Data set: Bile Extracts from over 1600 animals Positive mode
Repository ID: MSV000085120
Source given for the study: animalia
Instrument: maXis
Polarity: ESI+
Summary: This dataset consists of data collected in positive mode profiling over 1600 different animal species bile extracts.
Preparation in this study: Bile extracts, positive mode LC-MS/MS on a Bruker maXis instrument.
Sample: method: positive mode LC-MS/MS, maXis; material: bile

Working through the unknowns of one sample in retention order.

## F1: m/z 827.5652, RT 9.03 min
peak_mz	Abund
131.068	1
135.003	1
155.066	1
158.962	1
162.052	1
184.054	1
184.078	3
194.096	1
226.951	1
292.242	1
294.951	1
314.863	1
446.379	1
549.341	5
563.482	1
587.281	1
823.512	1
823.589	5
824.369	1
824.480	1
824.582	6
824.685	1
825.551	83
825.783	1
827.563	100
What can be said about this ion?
Best ion formula, uncertain: C43H85KN2O8P+. Another ion of the same compound would help confirm this.

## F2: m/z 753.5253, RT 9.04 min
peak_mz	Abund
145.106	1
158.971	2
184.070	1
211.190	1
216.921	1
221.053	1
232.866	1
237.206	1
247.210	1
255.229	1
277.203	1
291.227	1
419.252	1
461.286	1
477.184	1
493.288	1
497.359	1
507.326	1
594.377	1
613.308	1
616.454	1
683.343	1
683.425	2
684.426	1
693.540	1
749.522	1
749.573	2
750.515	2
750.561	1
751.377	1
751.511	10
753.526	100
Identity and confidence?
Best ion formula, uncertain: C40H76NNaO8P+. What was isolated is the M+1 isotope of that ion.

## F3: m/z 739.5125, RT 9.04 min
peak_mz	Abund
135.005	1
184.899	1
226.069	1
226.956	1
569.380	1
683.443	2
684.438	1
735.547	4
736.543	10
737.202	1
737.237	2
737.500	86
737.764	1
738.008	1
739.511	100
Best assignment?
Best ion formula, uncertain: C41H73NO8P+. What was isolated is the M+1 isotope of that ion.

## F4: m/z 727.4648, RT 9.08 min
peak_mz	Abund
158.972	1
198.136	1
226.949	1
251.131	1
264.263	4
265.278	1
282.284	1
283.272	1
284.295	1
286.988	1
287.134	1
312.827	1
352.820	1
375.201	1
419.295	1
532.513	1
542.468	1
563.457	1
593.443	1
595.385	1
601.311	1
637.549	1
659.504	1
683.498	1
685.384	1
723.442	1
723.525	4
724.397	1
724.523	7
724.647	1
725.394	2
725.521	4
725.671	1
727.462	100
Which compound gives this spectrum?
The ion is C41H69NaO7P+. Another ion of the same compound would help confirm this.

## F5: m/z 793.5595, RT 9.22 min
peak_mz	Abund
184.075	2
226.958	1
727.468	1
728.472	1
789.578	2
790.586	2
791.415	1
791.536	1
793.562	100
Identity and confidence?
Best ion formula, uncertain: C45H79NO8P+. What was isolated is the M+1 isotope of that ion.

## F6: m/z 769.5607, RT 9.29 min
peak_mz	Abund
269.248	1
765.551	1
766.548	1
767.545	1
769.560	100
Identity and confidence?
Best ion formula, uncertain: C43H79NO8P+. What was isolated is the M+1 isotope of that ion.

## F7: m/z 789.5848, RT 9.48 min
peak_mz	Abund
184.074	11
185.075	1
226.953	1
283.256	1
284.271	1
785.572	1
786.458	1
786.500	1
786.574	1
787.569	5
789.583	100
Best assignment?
Best ion formula, uncertain: C46H82N2O6P+. (p = 0.53)

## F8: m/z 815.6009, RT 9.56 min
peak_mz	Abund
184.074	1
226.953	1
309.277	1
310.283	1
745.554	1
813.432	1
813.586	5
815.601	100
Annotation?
Best ion formula, uncertain: C48H84N2O6P+. This scan alone may not settle the call.

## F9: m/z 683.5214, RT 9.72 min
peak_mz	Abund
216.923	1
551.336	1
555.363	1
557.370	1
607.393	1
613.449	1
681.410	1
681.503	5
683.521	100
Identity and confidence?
Best ion formula, uncertain: C36H72N2NaO8+. Another ion of the same compound would help confirm this.

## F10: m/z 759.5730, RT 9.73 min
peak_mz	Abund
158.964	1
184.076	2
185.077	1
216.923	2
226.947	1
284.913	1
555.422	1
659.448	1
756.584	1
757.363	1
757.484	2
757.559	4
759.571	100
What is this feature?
Best ion formula, uncertain: C42H81NO8P+. What was isolated is the M+1 isotope of that ion.

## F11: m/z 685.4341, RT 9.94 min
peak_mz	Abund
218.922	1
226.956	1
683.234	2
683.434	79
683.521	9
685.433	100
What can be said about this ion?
The ion is C42H63NaO4P+. Another ion of the same compound would help confirm this.

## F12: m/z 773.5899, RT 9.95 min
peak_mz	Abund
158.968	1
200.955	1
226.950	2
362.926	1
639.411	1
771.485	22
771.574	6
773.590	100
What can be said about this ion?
Best ion formula, uncertain: C43H83NO8P+. What was isolated is the M+1 isotope of that ion.

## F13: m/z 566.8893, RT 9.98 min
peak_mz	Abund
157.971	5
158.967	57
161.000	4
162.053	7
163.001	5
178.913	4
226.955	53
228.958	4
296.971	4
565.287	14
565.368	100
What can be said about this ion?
Reads as inorganic or metal-containing ion. (p = 0.80)

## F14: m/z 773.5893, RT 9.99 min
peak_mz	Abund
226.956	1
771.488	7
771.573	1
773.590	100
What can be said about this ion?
Best ion formula, uncertain: C43H83NO8P+. What was isolated is the M+1 isotope of that ion.

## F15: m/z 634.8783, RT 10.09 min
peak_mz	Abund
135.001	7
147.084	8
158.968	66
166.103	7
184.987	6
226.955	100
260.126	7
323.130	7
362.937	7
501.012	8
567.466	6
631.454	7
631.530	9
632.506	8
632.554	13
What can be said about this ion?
Reads as inorganic or metal-containing ion. This scan alone may not settle the call. (p = 0.78)

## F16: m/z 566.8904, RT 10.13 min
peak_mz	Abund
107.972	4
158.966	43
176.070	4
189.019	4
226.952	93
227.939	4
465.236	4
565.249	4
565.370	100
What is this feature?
Reads as inorganic or metal-containing ion. (p = 0.80)
